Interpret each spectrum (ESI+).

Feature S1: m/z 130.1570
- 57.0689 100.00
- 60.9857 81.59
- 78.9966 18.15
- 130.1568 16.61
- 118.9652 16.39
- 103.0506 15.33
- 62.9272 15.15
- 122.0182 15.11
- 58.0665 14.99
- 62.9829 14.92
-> Tentative composition C8H20N+. This scan alone may not settle the call. Some main peaks are unassigned, so the spectrum may be mixed. Elutes at 8.1 min.

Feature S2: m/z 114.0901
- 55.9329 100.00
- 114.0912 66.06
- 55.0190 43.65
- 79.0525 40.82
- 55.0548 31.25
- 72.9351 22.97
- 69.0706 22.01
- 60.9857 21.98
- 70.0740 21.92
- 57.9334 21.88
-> Losses from the precursor: H2O + NH3 to 79.0525. The ion is C6H12NO+. This scan alone may not settle the call. Some main peaks are unassigned, so the spectrum may be mixed. Elutes at 8.2 min.

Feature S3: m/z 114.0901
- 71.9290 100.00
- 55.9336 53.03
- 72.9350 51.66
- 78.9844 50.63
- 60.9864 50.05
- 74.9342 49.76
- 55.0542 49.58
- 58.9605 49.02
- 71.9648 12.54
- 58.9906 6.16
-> Tentative composition C6H12NO+. Some main peaks are unassigned, so the spectrum may be mixed. Elutes at 8.2 min.

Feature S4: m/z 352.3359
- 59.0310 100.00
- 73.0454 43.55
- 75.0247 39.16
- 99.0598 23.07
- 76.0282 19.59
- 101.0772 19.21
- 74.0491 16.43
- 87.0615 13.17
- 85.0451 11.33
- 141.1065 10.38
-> No annotation. Elutes at 8.2 min.

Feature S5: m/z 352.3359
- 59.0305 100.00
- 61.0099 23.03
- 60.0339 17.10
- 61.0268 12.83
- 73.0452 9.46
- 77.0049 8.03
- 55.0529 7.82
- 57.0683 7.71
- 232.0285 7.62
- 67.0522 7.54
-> Small ions: 61.0268 C2H5O2+, 55.0529 C4H7+. Elutes at 8.2 min.

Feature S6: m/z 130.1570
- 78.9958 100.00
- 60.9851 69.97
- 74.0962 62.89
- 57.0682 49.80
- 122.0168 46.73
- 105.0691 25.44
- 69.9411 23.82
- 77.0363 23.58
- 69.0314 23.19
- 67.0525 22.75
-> Tentative composition C8H20N+. This scan alone may not settle the call. Some main peaks are unassigned, so the spectrum may be mixed. Elutes at 8.2 min.

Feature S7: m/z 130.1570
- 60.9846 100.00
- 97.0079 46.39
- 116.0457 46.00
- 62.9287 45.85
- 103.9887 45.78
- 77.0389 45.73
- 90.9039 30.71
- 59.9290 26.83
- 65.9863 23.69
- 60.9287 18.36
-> Tentative composition C8H20N+. This scan alone may not settle the call. Some main peaks are unassigned, so the spectrum may be mixed. Elutes at 8.3 min.

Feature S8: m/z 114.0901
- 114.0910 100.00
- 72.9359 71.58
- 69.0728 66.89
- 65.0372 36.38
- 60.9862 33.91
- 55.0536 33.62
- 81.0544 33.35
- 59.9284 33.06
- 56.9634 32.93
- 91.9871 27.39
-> Fragments: 65.0372 C5H5+, 55.0536 C4H7+. Tentative composition C6H12NO+. Some main peaks are unassigned, so the spectrum may be mixed. Elutes at 8.3 min.

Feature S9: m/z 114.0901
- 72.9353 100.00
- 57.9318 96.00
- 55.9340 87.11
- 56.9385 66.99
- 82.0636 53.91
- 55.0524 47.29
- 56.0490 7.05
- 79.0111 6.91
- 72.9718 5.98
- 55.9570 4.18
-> Reads as inorganic or metal-containing ion. Elutes at 8.3 min.

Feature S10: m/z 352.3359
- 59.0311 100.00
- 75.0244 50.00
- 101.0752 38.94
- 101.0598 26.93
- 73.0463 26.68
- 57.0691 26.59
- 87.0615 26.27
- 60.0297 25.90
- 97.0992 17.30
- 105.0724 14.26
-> Small ions: 101.0598 C5H9O2+, 57.0691 C4H9+. Elutes at 8.3 min.

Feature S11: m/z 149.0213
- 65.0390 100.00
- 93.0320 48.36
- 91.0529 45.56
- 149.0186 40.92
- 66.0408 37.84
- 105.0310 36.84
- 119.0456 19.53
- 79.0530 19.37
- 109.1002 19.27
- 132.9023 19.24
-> Losses from the precursor: CO2 to 105.0310. Tentative composition C8H5O3+. This scan alone may not settle the call. Some main peaks are unassigned, so the spectrum may be mixed. Elutes at 8.3 min.

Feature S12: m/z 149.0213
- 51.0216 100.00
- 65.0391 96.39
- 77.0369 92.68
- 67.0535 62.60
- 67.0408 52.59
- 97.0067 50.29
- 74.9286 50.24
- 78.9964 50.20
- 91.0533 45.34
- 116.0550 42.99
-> Tentative composition C8H5O3+. This scan alone may not settle the call. Some main peaks are unassigned, so the spectrum may be mixed. Elutes at 8.4 min.

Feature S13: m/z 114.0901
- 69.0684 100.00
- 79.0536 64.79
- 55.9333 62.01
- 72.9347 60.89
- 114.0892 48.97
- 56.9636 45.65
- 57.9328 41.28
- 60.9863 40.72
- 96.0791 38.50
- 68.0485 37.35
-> Losses from the precursor: H2O to 96.0791, H2O + NH3 to 79.0536, CH3NO to 69.0684, C2H6O to 68.0485. Peaks explained: 96.0791 C6H10N+, 79.0536 C6H7+, 69.0684 C5H9+. Likely formula C6H11NO ([M+H]+, ion C6H12NO+). Elutes at 8.4 min.

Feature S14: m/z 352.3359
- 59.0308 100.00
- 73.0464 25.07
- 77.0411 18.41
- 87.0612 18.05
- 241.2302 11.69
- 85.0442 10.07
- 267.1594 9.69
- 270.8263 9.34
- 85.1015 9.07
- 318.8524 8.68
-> Small ions: 85.1015 C6H13+. Elutes at 8.4 min.

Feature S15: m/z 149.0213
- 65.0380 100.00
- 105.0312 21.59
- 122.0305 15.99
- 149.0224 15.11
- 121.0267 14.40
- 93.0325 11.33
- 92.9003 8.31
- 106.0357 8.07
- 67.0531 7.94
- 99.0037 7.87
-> Losses from the precursor: CO to 121.0267, CO2 to 105.0312. Fragment formulas: 121.0267 C7H5O2+, 93.0325 C6H5O+, 65.0380 C5H5+. Tentative composition C8H5O3+. Elutes at 8.4 min.

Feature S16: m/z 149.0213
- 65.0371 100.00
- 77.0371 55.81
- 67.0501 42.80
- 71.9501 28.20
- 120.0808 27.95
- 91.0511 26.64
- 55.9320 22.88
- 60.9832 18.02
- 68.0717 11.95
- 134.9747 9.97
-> Small ions: 77.0371 C6H5+. Elutes at 8.5 min.

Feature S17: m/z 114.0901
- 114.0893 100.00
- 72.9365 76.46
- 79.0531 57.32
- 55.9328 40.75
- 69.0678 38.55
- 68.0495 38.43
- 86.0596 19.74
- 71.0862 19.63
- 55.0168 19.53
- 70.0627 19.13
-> Losses from the precursor: C2H4 to 86.0596, H2O + NH3 to 79.0531, CH3NO to 69.0678, C2H6O to 68.0495. Likely formula C6H11NO ([M+H]+, ion C6H12NO+). Elutes at 8.5 min.

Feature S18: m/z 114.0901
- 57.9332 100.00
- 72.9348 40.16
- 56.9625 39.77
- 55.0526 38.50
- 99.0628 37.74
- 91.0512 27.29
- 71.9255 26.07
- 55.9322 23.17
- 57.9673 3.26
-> The ion is C6H12NO+. This scan alone may not settle the call. Some main peaks are unassigned, so the spectrum may be mixed. Elutes at 8.5 min.

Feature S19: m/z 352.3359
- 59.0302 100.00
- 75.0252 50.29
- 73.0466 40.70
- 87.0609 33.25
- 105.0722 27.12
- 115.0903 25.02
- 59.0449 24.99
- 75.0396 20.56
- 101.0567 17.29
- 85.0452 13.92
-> Not annotated. Elutes at 8.5 min.

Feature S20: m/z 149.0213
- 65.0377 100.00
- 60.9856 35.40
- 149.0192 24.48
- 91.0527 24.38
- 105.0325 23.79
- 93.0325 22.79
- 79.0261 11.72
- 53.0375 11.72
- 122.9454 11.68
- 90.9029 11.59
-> Losses from the precursor: CO2 to 105.0325. The ion is C8H5O3+. This scan alone may not settle the call. Elutes at 8.6 min.

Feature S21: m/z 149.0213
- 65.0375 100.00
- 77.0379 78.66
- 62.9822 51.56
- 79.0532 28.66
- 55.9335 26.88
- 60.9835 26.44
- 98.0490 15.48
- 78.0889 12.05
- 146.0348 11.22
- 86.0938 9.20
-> Tentative composition C8H5O3+. This scan alone may not settle the call. Elutes at 8.6 min.

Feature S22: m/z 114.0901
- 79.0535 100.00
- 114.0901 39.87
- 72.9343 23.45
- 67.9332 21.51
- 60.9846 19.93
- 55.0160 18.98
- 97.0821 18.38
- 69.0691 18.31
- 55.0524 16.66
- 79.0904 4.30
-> Losses from the precursor: H2O + NH3 to 79.0535, CH3NO to 69.0691, C3H9N to 55.0160. Peaks explained: 79.0535 C6H7+, 69.0691 C5H9+. The ion is C6H12NO+. Elutes at 8.6 min.

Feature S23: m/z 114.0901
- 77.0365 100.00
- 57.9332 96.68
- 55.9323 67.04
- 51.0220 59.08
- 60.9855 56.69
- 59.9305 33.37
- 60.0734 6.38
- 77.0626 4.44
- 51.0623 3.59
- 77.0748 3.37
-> Tentative composition C6H12NO+. This scan alone may not settle the call. Some main peaks are unassigned, so the spectrum may be mixed. Elutes at 8.6 min.

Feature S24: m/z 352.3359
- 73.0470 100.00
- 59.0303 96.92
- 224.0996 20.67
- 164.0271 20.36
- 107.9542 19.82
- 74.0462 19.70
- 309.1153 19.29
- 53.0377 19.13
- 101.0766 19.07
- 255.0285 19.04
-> Small ions: 53.0377 C4H5+. Elutes at 8.6 min.

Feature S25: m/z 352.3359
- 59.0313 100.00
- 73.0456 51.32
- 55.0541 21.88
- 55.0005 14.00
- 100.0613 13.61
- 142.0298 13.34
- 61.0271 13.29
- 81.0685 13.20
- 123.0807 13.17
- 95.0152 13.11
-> Small ions: 81.0685 C6H9+, 61.0271 C2H5O2+, 55.0541 C4H7+. Elutes at 8.6 min.

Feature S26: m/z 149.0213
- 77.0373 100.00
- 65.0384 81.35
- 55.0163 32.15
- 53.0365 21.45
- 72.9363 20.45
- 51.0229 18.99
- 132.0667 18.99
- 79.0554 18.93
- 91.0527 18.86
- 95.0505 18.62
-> Tentative composition C8H5O3+. This scan alone may not settle the call. Elutes at 8.7 min.

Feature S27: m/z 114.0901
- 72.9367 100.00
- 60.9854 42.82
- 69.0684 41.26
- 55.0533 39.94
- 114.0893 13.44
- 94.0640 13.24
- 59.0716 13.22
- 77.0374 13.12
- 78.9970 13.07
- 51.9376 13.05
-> Losses from the precursor: CH3NO to 69.0684. Likely formula C6H11NO ([M+H]+, ion C6H12NO+). Some main peaks are unassigned, so the spectrum may be mixed. Elutes at 8.7 min.

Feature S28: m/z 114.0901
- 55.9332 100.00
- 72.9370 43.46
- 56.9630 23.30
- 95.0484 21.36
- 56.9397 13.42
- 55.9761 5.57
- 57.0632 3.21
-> Reads as inorganic or metal-containing ion. Elutes at 8.7 min.

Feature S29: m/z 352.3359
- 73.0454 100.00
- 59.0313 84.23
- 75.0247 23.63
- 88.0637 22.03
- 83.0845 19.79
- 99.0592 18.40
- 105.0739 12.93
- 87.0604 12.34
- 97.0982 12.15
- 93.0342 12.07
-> Small ions: 83.0845 C6H11+. Elutes at 8.7 min.

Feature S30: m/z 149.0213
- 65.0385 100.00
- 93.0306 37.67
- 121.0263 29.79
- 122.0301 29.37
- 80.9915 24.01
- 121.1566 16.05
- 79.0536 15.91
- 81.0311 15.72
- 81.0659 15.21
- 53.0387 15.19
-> Losses from the precursor: CO to 121.0263. Tentative composition C8H5O3+. Some main peaks are unassigned, so the spectrum may be mixed. Elutes at 8.8 min.

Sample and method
Species: Brachypodium distachyon
Acquired on: 6520 Quadrupole Time-of-Flight LC/MS
Strain: Bd21 and SBW25
Material: plant growth solution
Data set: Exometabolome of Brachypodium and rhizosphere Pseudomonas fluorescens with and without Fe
